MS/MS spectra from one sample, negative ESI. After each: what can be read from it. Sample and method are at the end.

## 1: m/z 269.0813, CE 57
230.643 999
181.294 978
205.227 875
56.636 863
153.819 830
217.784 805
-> The ion is C11H14ClN4O2-. Another ion of the same compound would help confirm this. Some main peaks are unassigned, so the spectrum may be mixed. Retention 2.2 min.

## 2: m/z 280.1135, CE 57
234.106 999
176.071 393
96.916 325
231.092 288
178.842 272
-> The ion is C12H15N4O4-. What was isolated is the M+1 isotope of that ion. Retention 2.2 min.

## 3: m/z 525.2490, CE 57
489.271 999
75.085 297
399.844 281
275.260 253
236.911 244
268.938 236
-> Likely formula C25H38N4O6 ([M+Cl]-, ion C25H38ClN4O6-). Another ion of the same compound would help confirm this. (p = 0.74). Retention 2.2 min.
Peak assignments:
- 489.271 C25H37N4O6- (HCl lost)

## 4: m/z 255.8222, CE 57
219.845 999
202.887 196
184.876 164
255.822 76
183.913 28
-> Reads as inorganic or metal-containing ion. (p = 0.80). Retention 2.2 min.

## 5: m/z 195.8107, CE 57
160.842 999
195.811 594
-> Reads as inorganic or metal-containing ion. (p = 0.80). Retention 2.2 min.

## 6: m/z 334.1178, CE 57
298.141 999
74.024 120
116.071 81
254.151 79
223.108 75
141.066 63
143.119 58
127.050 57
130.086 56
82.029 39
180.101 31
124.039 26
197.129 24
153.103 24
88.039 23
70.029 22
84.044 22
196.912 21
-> Likely formula C13H21N3O5 ([M+Cl]-, ion C13H21ClN3O5-). (p = 0.79). Retention 2.2 min.
Peak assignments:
- 74.024 C2H4NO2-
- 116.071 C5H10NO2-
- 127.050 C5H7N2O2-
- 130.086 C6H12NO2-
- 141.066 C6H9N2O2-
- 143.119 C7H15N2O-
- 254.151 C12H20N3O3- (CHClO2 lost)
- 298.141 C13H20N3O5- (HCl lost)
Ranked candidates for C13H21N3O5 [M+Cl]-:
- CC(C)CC(NC(=O)C1CCC(=O)N1)C(=O)NCC(=O)O (in silico), p=0.14
- CCC(C)C(NC(=O)C1CCC(=O)N1)C(=O)NCC(=O)O (in silico), p=0.05
- something else, p=0.81

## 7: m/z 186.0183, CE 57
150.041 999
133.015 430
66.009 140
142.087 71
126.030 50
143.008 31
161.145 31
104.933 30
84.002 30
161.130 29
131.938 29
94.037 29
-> [M+Cl]- of C5H5N5O, probably guanine, Nc1nc(O)c2[nH]cnc2n1. (p = 0.86). Retention 2.2 min.
Peak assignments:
- 150.041 C5H4N5O- (HCl lost)
Ranked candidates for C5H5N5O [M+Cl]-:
- guanine, Nc1nc(O)c2[nH]cnc2n1, p=0.86
- something else, p=0.14

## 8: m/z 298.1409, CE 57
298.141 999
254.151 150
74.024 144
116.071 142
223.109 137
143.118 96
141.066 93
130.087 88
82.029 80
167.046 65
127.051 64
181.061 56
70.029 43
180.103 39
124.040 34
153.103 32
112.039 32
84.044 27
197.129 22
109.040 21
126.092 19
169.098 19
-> Likely formula C13H21N3O5 ([M-H]-, ion C13H20N3O5-). (p = 0.89). Retention 2.2 min.
Peak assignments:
- 70.029 C3H4NO-
- 74.024 C2H4NO2-
- 82.029 C4H4NO-
- 84.044 C4H6NO-
- 109.040 C5H5N2O-
- 112.039 C5H6NO2-
- 116.071 C5H10NO2-
- 124.040 C6H6NO2-
- 126.092 C7H12NO-
- 127.051 C5H7N2O2-
- 130.087 C6H12NO2-
- 141.066 C6H9N2O2-
- 143.118 C7H15N2O-
- 153.103 C8H13N2O-
- 167.046 C7H7N2O3-
- 169.098 C8H13N2O2-
- 180.103 C10H14NO2-
- 181.061 C8H9N2O3-
- 197.129 C10H17N2O2-
- 223.109 C11H15N2O3- (C2H5NO2 lost)
- 254.151 C12H20N3O3- (CO2 lost)
- 298.141 C13H20N3O5- (precursor)

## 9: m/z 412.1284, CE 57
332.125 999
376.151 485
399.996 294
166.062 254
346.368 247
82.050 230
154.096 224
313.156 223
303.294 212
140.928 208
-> Formula candidates: C18H23ClN3O6- (score 0.11, explains 56%). Neutral losses: HCl to 376.151. Retention 2.2 min.

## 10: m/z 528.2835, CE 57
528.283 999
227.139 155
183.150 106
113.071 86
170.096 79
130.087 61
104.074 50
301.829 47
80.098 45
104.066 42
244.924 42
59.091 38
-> [M-H]- of C27H39N5O6; a weak lead is CCC(C)C(NC(=O)C1CCCN1C(=O)C(Cc1ccccc1)NC(=O)C1CCCN1C(=O)CN)C(=O)O or something close to it. Likely class: Polypeptides. This scan alone may not settle the call. (p = 0.52). Retention 2.2 min.
Peak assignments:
- 113.071 C5H9N2O-
- 130.087 C6H12NO2-
- 170.096 C12H12N-
- 183.150 C10H19N2O-
- 227.139 C11H19N2O3-
- 528.283 C27H38N5O6- (precursor)
Ranked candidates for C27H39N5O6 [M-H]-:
- CC(C)CC(NC(=O)C1CCCN1C(=O)C(Cc1ccccc1)NC(=O)C1CCCN1C(=O)CN)C(=O)O, p=0.15
- CCC(C)C(NC(=O)C1CCCN1C(=O)C(Cc1ccccc1)NC(=O)C1CCCN1C(=O)CN)C(=O)O, p=0.08
- something else, p=0.77

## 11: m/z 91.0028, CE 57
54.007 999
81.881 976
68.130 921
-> Reads as inorganic or metal-containing ion. This scan alone may not settle the call. (p = 0.76). Retention 2.2 min.

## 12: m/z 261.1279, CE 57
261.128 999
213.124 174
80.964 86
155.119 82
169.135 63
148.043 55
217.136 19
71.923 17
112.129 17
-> [M-H]- of C11H22N2O3S; a weak lead is Leu-met, CSCCC(NC(=O)C(N)CC(C)C)C(=O)O or something close to it. Likely class: Carboxylic acids and derivatives. (p = 0.54). Retention 2.2 min.
Peak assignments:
- 80.964 HO3S-
- 148.043 C5H10NO2S-
- 155.119 C8H15N2O-
- 169.135 C9H17N2O- (C2H4O2S lost)
- 213.124 C10H17N2O3- (CH4S lost)
- 217.136 C10H21N2OS- (CO2 lost)
- 261.128 C11H21N2O3S- (precursor)
Ranked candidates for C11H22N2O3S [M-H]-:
- H-Ile-Met-OH, CCC(C)C(N)C(=O)NC(CCSC)C(=O)O, p=0.18
- Leu-met, CSCCC(NC(=O)C(N)CC(C)C)C(=O)O, p=0.18
- something else, p=0.64

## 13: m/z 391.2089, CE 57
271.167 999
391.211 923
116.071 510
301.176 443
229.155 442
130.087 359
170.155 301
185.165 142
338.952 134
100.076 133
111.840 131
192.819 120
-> Formula candidates: C17H31N2O8- (score 0.41, explains 82%). Neutral losses: C6H10O5 to 229.155. Small ions: 116.071 C5H10NO2-. Retention 2.2 min.

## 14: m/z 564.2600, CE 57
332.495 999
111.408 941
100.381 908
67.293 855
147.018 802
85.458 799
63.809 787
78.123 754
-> The ion is C27H39ClN5O6-. Another ion of the same compound would help confirm this. Some main peaks are unassigned, so the spectrum may be mixed. Retention 2.2 min.

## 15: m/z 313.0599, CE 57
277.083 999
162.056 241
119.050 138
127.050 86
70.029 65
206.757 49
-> Likely formula C13H14N2O5 ([M+Cl]-, ion C13H14ClN2O5-). Likely class: Carboxylic acids and derivatives. Another ion of the same compound would help confirm this. (p = 0.84). Retention 2.2 min.
Peak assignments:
- 70.029 C3H4NO-
- 119.050 C8H7O-
- 127.050 C5H7N2O2-
- 162.056 C9H8NO2-
- 277.083 C13H13N2O5- (HCl lost)

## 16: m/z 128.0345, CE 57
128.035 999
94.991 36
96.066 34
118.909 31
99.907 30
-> Best ion formula, uncertain: C5H6NO3-. Retention 2.2 min.

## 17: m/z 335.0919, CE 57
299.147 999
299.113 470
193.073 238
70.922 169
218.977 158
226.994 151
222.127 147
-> Best ion formula, uncertain: C15H16ClN4O3-. Some main peaks are unassigned, so the spectrum may be mixed. Retention 2.2 min.

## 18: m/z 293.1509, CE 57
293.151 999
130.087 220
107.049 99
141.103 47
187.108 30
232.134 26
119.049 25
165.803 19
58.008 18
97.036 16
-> [M-H]- of C15H22N2O4; a weak lead is H-Tyr-Leu-OH, CC(C)CC(NC(=O)C(N)Cc1ccc(O)cc1)C(=O)O or something close to it. Likely class: Carboxylic acids and derivatives. (p = 0.54). Retention 2.2 min.
Peak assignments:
- 107.049 C7H7O-
- 119.049 C8H7O-
- 130.087 C6H12NO2-
- 141.103 C7H13N2O-
- 187.108 C8H15N2O3-
- 232.134 C14H18NO2- (CH3NO2 lost)
- 293.151 C15H21N2O4- (precursor)
Ranked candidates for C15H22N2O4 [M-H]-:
- H-Tyr-Leu-OH, CC(C)CC(NC(=O)C(N)Cc1ccc(O)cc1)C(=O)O, p=0.54
- H-Tyr-Ile-OH, CCC(C)C(NC(=O)C(N)Cc1ccc(O)cc1)C(=O)O, p=0.34
- something else, p=0.12

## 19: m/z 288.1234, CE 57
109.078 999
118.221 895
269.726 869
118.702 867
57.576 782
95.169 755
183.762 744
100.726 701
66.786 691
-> The ion is C11H19ClN5O2-. Another ion of the same compound would help confirm this. Some main peaks are unassigned, so the spectrum may be mixed. Retention 2.2 min.

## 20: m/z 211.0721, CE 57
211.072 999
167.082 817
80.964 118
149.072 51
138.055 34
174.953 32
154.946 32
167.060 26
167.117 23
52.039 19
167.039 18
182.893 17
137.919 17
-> Likely formula C9H12N2O4 ([M-H]-, ion C9H11N2O4-). This scan alone may not settle the call. (p = 0.92). Retention 2.3 min.
Peak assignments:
- 138.055 C7H8NO2- (C2H3NO2 lost)
- 149.072 C8H9N2O- (CH2O3 lost)
- 167.082 C8H11N2O2- (CO2 lost)
- 211.072 C9H11N2O4- (precursor)

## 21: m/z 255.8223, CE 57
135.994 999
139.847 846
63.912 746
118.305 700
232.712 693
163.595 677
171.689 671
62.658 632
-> Reads as inorganic or metal-containing ion. This scan alone may not settle the call. (p = 0.78). Retention 2.3 min.

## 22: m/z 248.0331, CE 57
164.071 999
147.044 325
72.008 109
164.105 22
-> Formula candidates: C9H11ClNO5- (score 0.28, explains 93%). Small ions: 72.008 C2H2NO2-. Retention 2.3 min.

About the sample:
Mass spectrometer: Thermo Q Exactive HF hybrid Orbitrap
This injection: run type: medium control; treatment: Milnacipranhydrochloride; medium: Brain Heart Infusion; material: bacterial growth medium; dose: 20 µM; chromatography: HILIC; ACQUITY UPLC BEH Amide (150 x 2.1mm,1.7um)
Dataset: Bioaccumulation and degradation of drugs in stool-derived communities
